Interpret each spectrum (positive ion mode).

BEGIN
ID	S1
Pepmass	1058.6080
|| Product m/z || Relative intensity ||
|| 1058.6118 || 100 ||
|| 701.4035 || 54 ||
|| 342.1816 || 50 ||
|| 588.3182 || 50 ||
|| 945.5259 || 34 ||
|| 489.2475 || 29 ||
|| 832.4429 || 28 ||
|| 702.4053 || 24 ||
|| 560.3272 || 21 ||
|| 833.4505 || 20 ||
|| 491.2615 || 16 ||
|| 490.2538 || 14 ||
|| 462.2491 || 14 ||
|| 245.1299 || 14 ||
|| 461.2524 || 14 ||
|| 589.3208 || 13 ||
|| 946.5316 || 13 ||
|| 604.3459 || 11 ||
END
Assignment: Ion C56H84N9O9S+, likely [M+H]+ of C56H83N9O9S; structure open. Observed at 7.6 min.
Possible structures for C56H83N9O9S [M+H]+ (probability): Cyclolinopeptide B, CCC(C)C1NC(=O)C(C(C)C)NC(=O)C(Cc2ccccc2)NC(=O)C(Cc2ccccc2)NC(=O)C2CCCN2C(=O)C2CCCN2C(=O)C(C(C)CC)NC(=O)C(CC(C)C)NC(=O)C(CCSC)NC1=O: 0.47; CCC(C)C1NC(=O)C(CCSC)NC(=O)C(C(C)CC)NC(=O)C(C(C)C)NC(=O)C(Cc2ccccc2)NC(=O)C(Cc2ccccc2)NC(=O)C2CCCN2C(=O)C2CCCN2C(=O)C(C(C)CC)NC1=O: 0.13; not listed: 0.40

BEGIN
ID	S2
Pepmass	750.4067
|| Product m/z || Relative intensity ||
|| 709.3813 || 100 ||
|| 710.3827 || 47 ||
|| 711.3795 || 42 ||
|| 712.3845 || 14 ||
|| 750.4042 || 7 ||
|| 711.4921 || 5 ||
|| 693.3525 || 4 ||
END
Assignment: Ranked ion formulas (unconfirmed): C39H60NO13+ (80% of fragment height). Observed at 12.8 min.

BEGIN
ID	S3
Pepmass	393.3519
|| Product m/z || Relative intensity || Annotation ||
|| 393.3513 || 100 || precursor ||
|| 133.1008 || 34 || C10H13+ ||
|| 201.1646 || 30 || C15H21+ ||
|| 135.1164 || 30 || C10H15+ ||
|| 203.1810 || 30 ||  ||
|| 147.1169 || 25 || C11H15+ ||
|| 121.1005 || 24 || C9H13+ ||
|| 229.1953 || 22 || C17H25+ ||
|| 189.1630 || 20 || C14H21+ ||
|| 109.1003 || 19 || C8H13+ ||
|| 159.1179 || 17 || C12H15+ ||
|| 243.2103 || 16 || C18H27+ ||
|| 161.1324 || 15 || C12H17+ ||
|| 175.1485 || 15 || C13H19+ ||
|| 145.1011 || 15 || C11H13+ ||
|| 149.1311 || 14 ||  ||
|| 177.1636 || 14 || C13H21+ ||
|| 105.0699 || 12 || C8H9+ ||
END
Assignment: Best ion formula, uncertain: C29H45+. Observed at 9.5 min.

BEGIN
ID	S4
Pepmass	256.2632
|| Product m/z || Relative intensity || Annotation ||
|| 238.2533 || 100 || C16H32N+ loss of H2O ||
|| 256.2645 || 75 || precursor ||
|| 109.0995 || 23 ||  ||
|| 239.2566 || 12 ||  ||
|| 232.1258 || 11 ||  ||
|| 221.2243 || 8 ||  ||
|| 156.1752 || 7 || C10H22N+ ||
|| 123.1195 || 7 ||  ||
|| 137.1298 || 6 ||  ||
|| 95.0842 || 5 ||  ||
END
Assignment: Best ion formula, uncertain: C16H34NO+. This spectrum alone may not be enough to confirm it. Observed at 5.8 min.
Possible structures for C16H33NO [M+H]+ (probability): Palmitamide, CCCCCCCCCCCCCCCC(N)=O: 0.46; not listed: 0.54

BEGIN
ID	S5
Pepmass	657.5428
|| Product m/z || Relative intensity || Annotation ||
|| 357.2786 || 100 || C24H37O2+ ||
|| 283.2620 || 45 || C18H35O2+ ||
|| 358.2826 || 21 ||  ||
|| 265.2535 || 17 || C18H33O+ ||
|| 215.1784 || 14 || C16H23+ ||
|| 149.1324 || 12 || C11H17+ ||
|| 243.2117 || 10 || C18H27+ ||
|| 275.1987 || 9 || C18H27O2+ ||
|| 247.1722 || 9 ||  ||
|| 161.1337 || 9 || C12H17+ ||
|| 284.2656 || 9 ||  ||
|| 135.1191 || 8 ||  ||
|| 203.1282 || 8 || C10H19O4+ ||
|| 163.1446 || 8 ||  ||
|| 655.4965 || 8 ||  ||
|| 147.1169 || 8 || C11H15+ ||
|| 175.1470 || 8 || C13H19+ ||
|| 189.1636 || 7 || C14H21+ ||
END
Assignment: Ion C42H73O5+, likely [M+H]+ of C42H72O5; structure open. Observed at 11.5 min.
Possible structures for C42H72O5 [M+H]+ (probability): CCCCCCCCC=CCCCCCCCC(=O)OC1CCC2(C)C(CCC3C2CC(O)C2(C)C(C(C)CCC(=O)O)CCC32)C1: 0.30; CCCCCCCCC=CCCCCCCCC(=O)OC1CCC2(C)C(C1)CC(O)C1C2CCC2(C)C(C(C)CCC(=O)O)CCC12 (in silico): 0.07; not listed: 0.63

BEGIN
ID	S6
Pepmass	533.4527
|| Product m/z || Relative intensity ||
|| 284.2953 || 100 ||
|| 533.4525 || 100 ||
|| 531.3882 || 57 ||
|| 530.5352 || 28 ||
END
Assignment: Best ion formula, uncertain: C32H62NaO4+. This ion alone may not settle the call. Much of the strong signal is not assigned to this ion. Observed at 12.1 min.

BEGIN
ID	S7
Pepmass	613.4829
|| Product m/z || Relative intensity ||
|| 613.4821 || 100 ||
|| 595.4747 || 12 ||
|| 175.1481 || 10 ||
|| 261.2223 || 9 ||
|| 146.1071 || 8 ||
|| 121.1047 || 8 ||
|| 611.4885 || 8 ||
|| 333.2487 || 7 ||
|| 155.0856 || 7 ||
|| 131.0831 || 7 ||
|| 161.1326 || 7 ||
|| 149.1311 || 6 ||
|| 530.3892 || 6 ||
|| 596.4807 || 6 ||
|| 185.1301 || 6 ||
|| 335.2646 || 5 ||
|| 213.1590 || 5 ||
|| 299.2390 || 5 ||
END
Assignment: Ion C39H65O5+, likely [M+H]+ of C39H64O5; structure open. Observed at 12.7 min.

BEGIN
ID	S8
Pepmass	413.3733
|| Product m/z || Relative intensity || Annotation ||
|| 413.3731 || 100 || precursor ||
|| 130.0860 || 25 || C6H12NO2+ ||
|| 147.1124 || 16 || C6H15N2O2+ ||
|| 350.3419 || 10 || C23H44NO+ loss of CH5NO2 ||
|| 161.1330 || 5 || C12H17+ ||
|| 378.2115 || 4 ||  ||
|| 129.0996 || 3 ||  ||
|| 367.3603 || 3 ||  ||
|| 411.3730 || 3 ||  ||
END
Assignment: Tentatively Lys-C18:0, CCCCCCCCCCCCCCCCCC(=O)NC(CCCCN)C(=O)O or a related isomer (C24H48N2O3, [M+H]+). Likely class: Carboxylic acids and derivatives. Observed at 7.7 min.
Possible structures for C24H48N2O3 [M+H]+ (probability): Lys-C18:0, CCCCCCCCCCCCCCCCCC(=O)NC(CCCCN)C(=O)O: 0.68; 2-amino-6-(octadecanoylamino)hexanoic acid, CCCCCCCCCCCCCCCCCC(=O)NCCCCC(N)C(=O)O: 0.21; not listed: 0.11

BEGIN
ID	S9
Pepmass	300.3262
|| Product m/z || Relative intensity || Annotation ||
|| 282.3163 || 100 || C19H40N+ loss of H2O ||
|| 300.3262 || 81 || precursor ||
|| 283.3172 || 25 ||  ||
|| 282.2730 || 9 ||  ||
|| 298.3383 || 5 ||  ||
|| 263.2355 || 4 ||  ||
END
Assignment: Ion C19H42NO+, likely [M+H]+ of C19H41NO; structure open. Observed at 7.5 min.
Possible structures for C19H41NO [M+H]+ (probability): 18-(methylamino)octadecan-7-ol, CCCCCCC(O)CCCCCCCCCCCNC: 0.20; not listed: 0.80

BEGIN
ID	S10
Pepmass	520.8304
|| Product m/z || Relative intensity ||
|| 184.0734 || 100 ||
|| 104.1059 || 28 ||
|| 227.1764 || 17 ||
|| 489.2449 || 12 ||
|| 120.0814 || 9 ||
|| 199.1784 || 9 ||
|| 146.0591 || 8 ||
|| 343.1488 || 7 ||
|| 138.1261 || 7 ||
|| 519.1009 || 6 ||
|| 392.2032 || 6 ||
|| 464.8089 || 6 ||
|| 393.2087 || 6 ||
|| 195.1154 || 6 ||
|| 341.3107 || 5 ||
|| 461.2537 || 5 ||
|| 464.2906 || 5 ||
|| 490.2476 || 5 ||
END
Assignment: Small ions: 120.0814 C8H10N+, 104.1059 C5H14NO+. Observed at 8.0 min.

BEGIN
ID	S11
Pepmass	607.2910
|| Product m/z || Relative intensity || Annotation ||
|| 607.2921 || 100 || precursor ||
|| 547.2720 || 47 || C34H35N4O3+ loss of C2H4O2 ||
|| 548.2746 || 19 ||  ||
|| 461.2343 || 11 || C30H29N4O+ ||
|| 460.2241 || 9 ||  ||
|| 417.3738 || 8 ||  ||
|| 279.2326 || 7 ||  ||
|| 519.2311 || 7 ||  ||
|| 590.5820 || 7 ||  ||
|| 505.2239 || 5 || C31H29N4O3+ ||
|| 236.2362 || 5 ||  ||
|| 151.0767 || 5 ||  ||
|| 131.0836 || 5 ||  ||
|| 446.2179 || 5 ||  ||
|| 578.2397 || 4 ||  ||
|| 431.1865 || 4 ||  ||
|| 605.5778 || 4 ||  ||
|| 447.2151 || 4 ||  ||
END
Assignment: Best ion formula, uncertain: C36H39N4O5+. Observed at 10.8 min.
Possible structures for C36H38N4O5 [M+H]+ (probability): C=Cc1c(C)c2cc3nc(c4c5[nH]c(cc6nc(cc1[nH]2)C(C)=C6CC)c(C)c5=C(O)C4C(=O)OC)C(CCC(=O)OC)C=3C: 0.14; C=CC1=C(C)c2cc3nc(c4c5[nH]c(cc6[nH]c(cc1n2)c(C)c6CC)c(C)c5C(=O)OC(=O)C4)C(CCCOC(C)=O)C3C: 0.04; not listed: 0.82

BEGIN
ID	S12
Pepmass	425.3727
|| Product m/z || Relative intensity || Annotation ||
|| 322.3107 || 100 || C21H40NO+ ||
|| 323.3119 || 38 ||  ||
|| 425.3712 || 30 || precursor ||
|| 324.3180 || 8 ||  ||
|| 149.1297 || 5 ||  ||
|| 121.1036 || 5 ||  ||
END
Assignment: Tentatively CCCCCCCCC=CCCCCCCCC(=O)NCCC[N+](C)(C)CC(=O)[O-] or a related isomer (C25H48N2O3, [M+H]+). Observed at 7.2 min.
Possible structures for C25H48N2O3 [M+H]+ (probability): CCCCCCCCC=CCCCCCCCC(=O)NCCC[N+](C)(C)CC(=O)[O-]: 0.69; not listed: 0.31

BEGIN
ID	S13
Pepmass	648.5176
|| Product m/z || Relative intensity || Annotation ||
|| 335.2577 || 100 || C21H35O3+ ||
|| 613.4821 || 72 || C39H65O5+ loss of H2O + NH3 ||
|| 614.4857 || 42 || C39H66O5+• ||
|| 261.2201 || 27 || C18H29O+ ||
|| 595.4710 || 25 || C39H63O4+ loss of 2 H2O + NH3 ||
|| 336.2587 || 22 ||  ||
|| 107.0844 || 19 || C8H11+ ||
|| 353.2652 || 18 ||  ||
|| 596.4778 || 15 || C39H64O4+• ||
|| 121.1005 || 15 || C9H13+ ||
|| 337.2730 || 14 || C21H37O3+ ||
|| 119.0864 || 13 || C9H11+ ||
|| 147.1178 || 12 || C11H15+ ||
|| 338.2791 || 12 ||  ||
|| 109.1014 || 12 || C8H13+ ||
|| 333.2390 || 11 ||  ||
|| 135.1181 || 11 ||  ||
|| 163.1487 || 11 || C12H19+ ||
END
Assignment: Best ion formula, uncertain: C39H70NO6+. Observed at 11.6 min.

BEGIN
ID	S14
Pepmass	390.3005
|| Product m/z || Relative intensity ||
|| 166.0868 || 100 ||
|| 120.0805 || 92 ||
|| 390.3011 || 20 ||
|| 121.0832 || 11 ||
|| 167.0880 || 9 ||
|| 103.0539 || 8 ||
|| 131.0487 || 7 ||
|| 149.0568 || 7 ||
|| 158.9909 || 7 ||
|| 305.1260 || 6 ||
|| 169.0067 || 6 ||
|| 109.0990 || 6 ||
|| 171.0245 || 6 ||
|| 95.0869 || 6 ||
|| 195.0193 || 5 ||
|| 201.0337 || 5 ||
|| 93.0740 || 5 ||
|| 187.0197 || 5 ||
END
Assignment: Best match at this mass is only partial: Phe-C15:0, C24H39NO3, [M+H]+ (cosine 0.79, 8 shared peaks). Ranked ion formulas (unconfirmed): C24H40NO3+ (43% of fragment height). The first would be C24H39NO3 as [M+H]+. Under C24H40NO3+: fragments: 166.0868 C9H12NO2+, 131.0487 C9H7O+, 120.0805 C8H10N+, 103.0539 C8H7+. Observed at 9.3 min.

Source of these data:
Source: Homo sapiens
Mass spectrometer: maXis
Study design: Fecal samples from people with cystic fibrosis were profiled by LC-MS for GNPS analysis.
Material: feces
Clinical group: cystic fibrosis
Project: CF Fecal study
Accession: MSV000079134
